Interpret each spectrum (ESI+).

{"SpectrumId": "S1", "Precursor": 534.3266, "CollisionEnergy": 27.5, "mz": [534.3275, 474.3063, 456.2961, 372.2757, 312.2531, 294.2429, 287.0549, 276.2325, 252.2322, 250.2530, 153.0182, 109.1015, 101.1156, 100.1125, 95.0860, 93.0704, 81.0705, 81.0342, 79.0549, 70.0659, 67.0551, 55.0551], "I": [100, 53, 5, 3, 10, 9, 30, 14, 28, 18, 6, 3, 7, 27, 8, 5, 9, 5, 4, 25, 9, 4], "annotation": ["C26H48NO10+ (precursor)", "C24H44NO8+ (loss of C2H4O2)", "C24H42NO7+ (loss of C2H6O3)", "C20H38NO5+", "C18H34NO3+", "C18H32NO2+", "", "C18H30NO+", "C16H30NO+", "C17H32N+", "C7H5O4+", "C8H13+", "", "C6H14N+", "C7H11+", "C7H9+", "C6H9+", "C5H5O+", "C6H7+", "C4H8N+", "C5H7+", "C4H7+"]}
Assignment: C26H48NO10+; most likely C26H47NO10 as [M+H]+. No structure assigned. (p = 0.85).

{"SpectrumId": "S2", "Precursor": 535.1079, "CollisionEnergy": 27.5, "mz": [287.0548, 159.0292, 153.0182, 127.0392, 109.0287, 97.0287, 87.0081, 85.0290, 81.0341, 69.0342], "I": [100, 3, 4, 7, 5, 4, 4, 9, 7, 5], "annotation": ["C15H11O6+", "", "C7H5O4+", "C6H7O3+", "C6H5O2+", "", "C3H3O3+", "C4H5O2+", "C5H5O+", "C4H5O+"]}
Assignment: Likely UNII-Y21Y84KXUM, O=C(O)CC(=O)OCC1OC(Oc2c(-c3ccc(O)cc3)oc3cc(O)cc(O)c3c2=O)C(O)C(O)C1O or a close isomer (C24H22O14, [M+H]+). Class: Flavonoids. (p = 0.75).
Chance of each structure for C24H22O14 [M+H]+: UNII-Y21Y84KXUM, O=C(O)CC(=O)OCC1OC(Oc2c(-c3ccc(O)cc3)oc3cc(O)cc(O)c3c2=O)C(O)C(O)C1O (0.75); other (0.25)

{"SpectrumId": "S3", "Precursor": 534.3270, "CollisionEnergy": 27.5, "mz": [534.3274, 474.3063, 456.2953, 312.2525, 294.2425, 287.0549, 276.2323, 252.2324, 250.2529, 127.0391, 109.0287, 98.0970, 95.0860, 93.0703, 85.0290, 84.0813, 81.0705, 81.0341, 79.0549, 70.0659, 69.0343, 67.0551], "I": [100, 42, 5, 8, 10, 77, 17, 23, 15, 6, 8, 5, 10, 5, 11, 7, 12, 8, 5, 12, 5, 9], "annotation": ["C26H48NO10+ (precursor)", "C24H44NO8+ (loss of C2H4O2)", "C24H42NO7+ (loss of C2H6O3)", "", "C18H32NO2+", "", "C18H30NO+", "C16H30NO+", "C17H32N+", "C6H7O3+", "C6H5O2+", "C6H12N+", "C7H11+", "C7H9+", "C4H5O2+", "C5H10N+", "C6H9+", "C5H5O+", "C6H7+", "C4H8N+", "C4H5O+", "C5H7+"]}
Assignment: C26H48NO10+; most likely C26H47NO10 as [M+H]+. No structure assigned. (p = 0.85).

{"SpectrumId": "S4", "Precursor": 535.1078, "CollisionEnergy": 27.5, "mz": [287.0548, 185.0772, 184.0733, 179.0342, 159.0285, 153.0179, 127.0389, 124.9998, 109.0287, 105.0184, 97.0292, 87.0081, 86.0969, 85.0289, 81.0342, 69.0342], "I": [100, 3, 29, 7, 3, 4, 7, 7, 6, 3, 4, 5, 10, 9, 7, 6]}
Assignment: By mass alone: 127.0389 C6H7O3+, 109.0287 C6H5O2+, 86.0969 C5H12N+, 85.0289 C4H5O2+.

{"SpectrumId": "S5", "Precursor": 534.3267, "CollisionEnergy": 27.5, "mz": [534.3275, 474.3062, 456.2973, 372.2744, 312.2525, 294.2430, 287.0551, 276.2325, 252.2323, 250.2529, 109.0290, 101.1158, 100.1126, 98.0971, 95.0861, 93.0705, 84.0815, 81.0706, 81.0341, 79.0550, 70.0659, 67.0550], "I": [100, 49, 5, 10, 9, 14, 37, 18, 25, 18, 5, 5, 22, 5, 8, 5, 4, 11, 6, 5, 18, 9], "annotation": ["C26H48NO10+ (precursor)", "C24H44NO8+ (loss of C2H4O2)", "C24H42NO7+ (loss of C2H6O3)", "C20H38NO5+", "", "C18H32NO2+", "", "C18H30NO+", "C16H30NO+", "C17H32N+", "C6H5O2+", "", "C6H14N+", "C6H12N+", "C7H11+", "C7H9+", "C5H10N+", "C6H9+", "C5H5O+", "C6H7+", "C4H8N+", "C5H7+"]}
Assignment: C26H48NO10+; most likely C26H47NO10 as [M+H]+. No structure assigned. (p = 0.85).

{"SpectrumId": "S6", "Precursor": 535.1082, "CollisionEnergy": 27.5, "mz": [474.3072, 287.0550, 161.0235, 159.0291, 153.0183, 127.0392, 109.0287, 97.0289, 87.0082, 85.0290, 81.0342, 70.0659, 69.0343], "I": [3, 100, 4, 4, 5, 9, 7, 4, 4, 14, 8, 4, 7], "annotation": ["", "C15H11O6+", "C9H5O3+", "", "C7H5O4+", "C6H7O3+", "C6H5O2+", "C5H5O2+", "C3H3O3+", "C4H5O2+", "C5H5O+", "", "C4H5O+"]}
Assignment: Likely UNII-Y21Y84KXUM, O=C(O)CC(=O)OCC1OC(Oc2c(-c3ccc(O)cc3)oc3cc(O)cc(O)c3c2=O)C(O)C(O)C1O or a close isomer (C24H22O14, [M+H]+). Class: Flavonoids. (p = 0.74).
Chance of each structure for C24H22O14 [M+H]+: UNII-Y21Y84KXUM, O=C(O)CC(=O)OCC1OC(Oc2c(-c3ccc(O)cc3)oc3cc(O)cc(O)c3c2=O)C(O)C(O)C1O (0.74); other (0.26)

{"SpectrumId": "S7", "Precursor": 535.1079, "CollisionEnergy": 27.5, "mz": [475.3093, 474.3063, 294.2427, 287.0548, 276.2321, 252.2323, 250.2527, 153.0181, 145.0494, 127.0392, 121.0285, 109.0288, 97.0288, 95.0860, 85.0290, 81.0705, 81.0341, 70.0659, 69.0343, 67.0550], "I": [7, 16, 5, 100, 8, 9, 8, 5, 4, 5, 4, 4, 11, 4, 8, 5, 6, 6, 7, 4], "annotation": ["", "", "", "C15H11O6+", "", "", "", "C7H5O4+", "C6H9O4+", "C6H7O3+", "", "", "C5H5O2+", "C7H11+", "C4H5O2+", "C6H9+", "C5H5O+", "", "C4H5O+", "C5H7+"]}
Assignment: C24H23O14+; most likely C24H22O14 as [M+H]+. No structure assigned. (p = 0.84).
Chance of each structure for C24H22O14 [M+H]+: UNII-Y21Y84KXUM, O=C(O)CC(=O)OCC1OC(Oc2c(-c3ccc(O)cc3)oc3cc(O)cc(O)c3c2=O)C(O)C(O)C1O (0.20); other (0.80)

{"SpectrumId": "S8", "Precursor": 535.1079, "CollisionEnergy": 27.5, "mz": [287.0548, 184.0734, 159.0287, 153.0184, 127.0391, 109.0287, 97.0289, 87.0082, 85.0290, 81.0341, 69.0343], "I": [100, 3, 4, 5, 8, 6, 4, 4, 11, 8, 7], "annotation": ["C15H11O6+", "", "C6H7O5+", "C7H5O4+", "C6H7O3+", "C6H5O2+", "C5H5O2+", "", "C4H5O2+", "C5H5O+", "C4H5O+"]}
Assignment: Likely UNII-Y21Y84KXUM, O=C(O)CC(=O)OCC1OC(Oc2c(-c3ccc(O)cc3)oc3cc(O)cc(O)c3c2=O)C(O)C(O)C1O or a close isomer (C24H22O14, [M+H]+). (p = 0.75).
Chance of each structure for C24H22O14 [M+H]+: UNII-Y21Y84KXUM, O=C(O)CC(=O)OCC1OC(Oc2c(-c3ccc(O)cc3)oc3cc(O)cc(O)c3c2=O)C(O)C(O)C1O (0.75); other (0.25)

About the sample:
Species named by the depositors: Morus alba
MS platform: Q Exactive
Study: Reference metabolome of Morus alba, several tissues, redundant spectra removed
